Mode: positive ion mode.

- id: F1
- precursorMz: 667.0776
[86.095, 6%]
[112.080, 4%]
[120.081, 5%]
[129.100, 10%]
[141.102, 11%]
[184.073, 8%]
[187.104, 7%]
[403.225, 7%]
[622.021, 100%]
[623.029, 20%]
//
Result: Losses from the precursor: C2H7N to 622.021. Low-mass fragments fit 86.095 C5H12N+. No formula scored well. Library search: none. RT = 5.0 min

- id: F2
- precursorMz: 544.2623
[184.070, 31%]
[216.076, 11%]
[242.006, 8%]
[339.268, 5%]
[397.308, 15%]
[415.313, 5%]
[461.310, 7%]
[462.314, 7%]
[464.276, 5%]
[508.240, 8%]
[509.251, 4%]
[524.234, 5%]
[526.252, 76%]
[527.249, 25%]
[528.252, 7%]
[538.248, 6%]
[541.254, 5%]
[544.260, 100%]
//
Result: Losses from the precursor: H2O to 526.252, 2 H2O to 508.240. No formula scored well. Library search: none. RT = 5.4 min

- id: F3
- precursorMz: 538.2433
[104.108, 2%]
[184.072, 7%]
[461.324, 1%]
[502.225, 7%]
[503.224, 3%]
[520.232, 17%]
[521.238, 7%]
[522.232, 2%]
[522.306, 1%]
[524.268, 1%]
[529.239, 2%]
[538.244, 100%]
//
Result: Losses from the precursor: H2O to 520.232, 2 H2O to 502.225. Low-mass fragments fit 104.108 C5H14NO+. Tentative formulas, best first: C27H40NO8S+ (71% of fragment height). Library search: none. RT = 5.4 min

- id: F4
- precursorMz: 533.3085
[145.099, 4%]
[147.115, 1%]
[159.115, 4%]
[199.144, 2%]
[213.161, 4%] C16H21+
[215.176, 2%]
[227.176, 4%]
[241.192, 3%]
[253.193, 3%]
[255.207, 4%] C19H27+
[291.229, 2%]
[305.244, 2%]
[381.312, 3%]
[399.321, 100%] C24H47O2S+ loss of C3H2O6
[400.325, 31%]
[401.328, 4%]
[417.332, 17%] C24H49O3S+ loss of C3O5
[418.335, 6%]
//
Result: [M+H]+ of C27H48O8S; a weak lead is CC(CCCC(CO)CO)C1CCC2C3C(O)CC4CC(OS(=O)(=O)O)CCC4(C)C3CC(O)C12C or something close to it. (p = 0.52). RT = 5.4 min.
Chance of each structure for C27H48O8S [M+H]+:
  5b-Cyprinol sulfate, CC(CCCC(CO)COS(=O)(=O)O)C1CCC2C3C(O)CC4CC(O)CCC4(C)C3CC(O)C12C (0.25)
  CC(CCCC(CO)CO)C1CCC2C3C(O)CC4CC(OS(=O)(=O)O)CCC4(C)C3CC(O)C12C (0.09)
  CC(CO)C(CCC(C)C1CCC2C3C(O)CC4CC(O)CCC4(C)C3CC(O)C12C)OS(=O)(=O)O (in silico) (0.03)
  other (0.63)

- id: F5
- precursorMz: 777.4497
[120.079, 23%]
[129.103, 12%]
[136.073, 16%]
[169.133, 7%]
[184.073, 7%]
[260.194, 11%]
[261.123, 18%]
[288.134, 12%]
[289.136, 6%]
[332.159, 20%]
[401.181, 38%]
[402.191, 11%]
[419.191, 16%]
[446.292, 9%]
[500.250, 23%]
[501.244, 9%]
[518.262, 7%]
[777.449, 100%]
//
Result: Low-mass fragments fit 129.103 C6H13N2O+. No formula scored well. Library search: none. RT = 4.3 min

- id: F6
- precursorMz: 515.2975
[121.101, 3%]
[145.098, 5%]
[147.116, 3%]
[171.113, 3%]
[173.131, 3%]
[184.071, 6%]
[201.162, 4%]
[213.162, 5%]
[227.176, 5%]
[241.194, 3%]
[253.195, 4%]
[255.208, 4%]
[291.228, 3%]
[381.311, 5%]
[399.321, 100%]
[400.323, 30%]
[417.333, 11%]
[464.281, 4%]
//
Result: The ion is C27H47O7S+. Much of the strong signal is not assigned to this ion. RT = 5.4 min

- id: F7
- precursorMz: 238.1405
[91.054, 2%]
[108.080, 3%]
[109.062, 7%] C7H9O+ loss of C6H11NO2
[119.084, 5%] C9H11+ loss of C4H9NO3
[121.087, 2%]
[134.095, 1%]
[135.103, 2%]
[136.110, 24%] C9H14N+ loss of C4H6O3
[137.094, 5%] C9H13O+ loss of C4H7NO2
[148.072, 16%]
[149.080, 5%]
[150.126, 4%] C10H16N+ loss of C3H4O3
[162.089, 3%]
[178.120, 100%] C11H16NO+ loss of C2H4O2
[179.123, 8%]
[238.140, 7%] C13H20NO3+ precursor
//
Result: Likely formula C13H19NO3 ([M+H]+, ion C13H20NO3+). This scan alone may not settle the call. (p = 0.78). RT = 5.4 min

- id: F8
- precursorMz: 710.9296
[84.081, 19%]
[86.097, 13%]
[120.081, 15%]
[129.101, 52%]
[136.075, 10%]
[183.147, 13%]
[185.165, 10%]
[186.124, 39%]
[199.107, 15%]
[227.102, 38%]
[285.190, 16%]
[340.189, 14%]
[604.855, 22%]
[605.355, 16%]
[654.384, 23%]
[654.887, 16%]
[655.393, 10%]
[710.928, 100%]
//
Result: Low-mass fragments fit 86.097 C5H12N+, 84.081 C5H10N+. No formula scored well. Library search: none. RT = 4.5 min

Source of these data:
Source given for the study: food metagenome
Instrument: maXis
Sample metadata: method: C18 reverse phase UHPLC, ESI positive, Bruker maXis impact HD; material: Mackerel_raw; setting: solid material, frozen; extract: ethanol-water (19:1)
Data set: GFOP - Food - Beverage - Data set 1
Keywords: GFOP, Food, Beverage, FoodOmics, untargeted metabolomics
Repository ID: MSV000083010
